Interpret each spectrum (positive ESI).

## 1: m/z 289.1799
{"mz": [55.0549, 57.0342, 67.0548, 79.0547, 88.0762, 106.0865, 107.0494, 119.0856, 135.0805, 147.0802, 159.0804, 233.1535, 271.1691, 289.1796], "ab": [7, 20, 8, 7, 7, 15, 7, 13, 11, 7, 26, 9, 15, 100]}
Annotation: Low-mass fragments fit 135.0805 C9H11O+, 119.0856 C9H11+, 107.0494 C7H7O+, 88.0762 C4H10NO+, 79.0547 C6H7+, 67.0548 C5H7+. No confident formula. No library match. RT 4.3 min.

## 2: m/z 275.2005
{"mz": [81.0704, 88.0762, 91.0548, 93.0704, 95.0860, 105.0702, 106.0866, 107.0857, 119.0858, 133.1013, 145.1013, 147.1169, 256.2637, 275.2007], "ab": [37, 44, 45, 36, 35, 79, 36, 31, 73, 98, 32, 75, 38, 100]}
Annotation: Low-mass fragments fit 119.0858 C9H11+, 107.0857 C8H11+, 105.0702 C8H9+, 95.0860 C7H11+, 93.0704 C7H9+, 91.0548 C7H7+, 81.0704 C6H9+. No confident formula. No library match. RT 4.3 min.

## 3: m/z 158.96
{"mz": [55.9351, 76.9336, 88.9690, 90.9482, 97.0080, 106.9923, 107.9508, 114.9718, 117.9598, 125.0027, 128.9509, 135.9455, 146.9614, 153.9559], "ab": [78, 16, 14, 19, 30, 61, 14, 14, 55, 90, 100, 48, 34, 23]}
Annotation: Likely inorganic or metal-containing ion. RT 4.3 min.

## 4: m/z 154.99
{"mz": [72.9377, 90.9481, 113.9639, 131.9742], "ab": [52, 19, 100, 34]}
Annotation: Likely inorganic or metal-containing ion. RT 4.3 min.

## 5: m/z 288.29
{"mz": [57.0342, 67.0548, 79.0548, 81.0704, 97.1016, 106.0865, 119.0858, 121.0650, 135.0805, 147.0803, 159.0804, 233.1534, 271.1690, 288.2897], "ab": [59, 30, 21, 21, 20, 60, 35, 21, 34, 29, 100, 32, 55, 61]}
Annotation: Low-mass fragments fit 106.0865 C4H12NO2+, 81.0704 C6H9+, 79.0548 C6H7+, 67.0548 C5H7+. No confident formula. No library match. RT 4.3 min.

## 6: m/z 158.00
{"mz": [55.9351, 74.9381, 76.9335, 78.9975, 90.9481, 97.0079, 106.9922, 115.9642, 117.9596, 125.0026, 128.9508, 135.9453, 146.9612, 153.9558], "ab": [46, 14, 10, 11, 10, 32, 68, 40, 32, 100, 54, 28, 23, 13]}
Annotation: Likely inorganic or metal-containing ion. RT 4.3 min.

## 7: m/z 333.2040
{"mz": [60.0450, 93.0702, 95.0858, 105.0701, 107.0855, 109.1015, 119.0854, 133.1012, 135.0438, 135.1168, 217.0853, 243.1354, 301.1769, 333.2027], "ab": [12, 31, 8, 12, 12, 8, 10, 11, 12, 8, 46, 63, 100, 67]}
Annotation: Low-mass fragments fit 119.0854 C9H11+, 109.1015 C8H13+, 107.0855 C8H11+, 105.0701 C8H9+, 95.0858 C7H11+, 93.0702 C7H9+, 60.0450 C2H6NO+. No confident formula. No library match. RT 4.4 min.

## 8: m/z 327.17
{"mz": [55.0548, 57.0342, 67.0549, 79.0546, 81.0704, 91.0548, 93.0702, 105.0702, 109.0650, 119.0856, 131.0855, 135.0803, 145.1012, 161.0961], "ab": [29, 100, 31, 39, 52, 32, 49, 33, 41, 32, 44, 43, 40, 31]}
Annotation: Low-mass fragments fit 135.0803 C9H11O+, 131.0855 C10H11+, 119.0856 C9H11+, 109.0650 C7H9O+, 105.0702 C8H9+, 93.0702 C7H9+, 91.0548 C7H7+, 81.0704 C6H9+, 79.0546 C6H7+, 67.0549 C5H7+, 55.0548 C4H7+. No confident formula. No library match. RT 4.4 min.

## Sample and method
Source: Euphorbiaceae
Acquired on: Q-Exactive Plus
Preparation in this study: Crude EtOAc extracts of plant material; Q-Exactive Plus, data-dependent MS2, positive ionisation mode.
Extract: ethyl acetate
Material: plant crude extract
Setting: New Caledonia
Method: Q-Exactive Plus, ddMS2, positive mode
Data set: New Caledonian Euphorbiaceae part1
Accession: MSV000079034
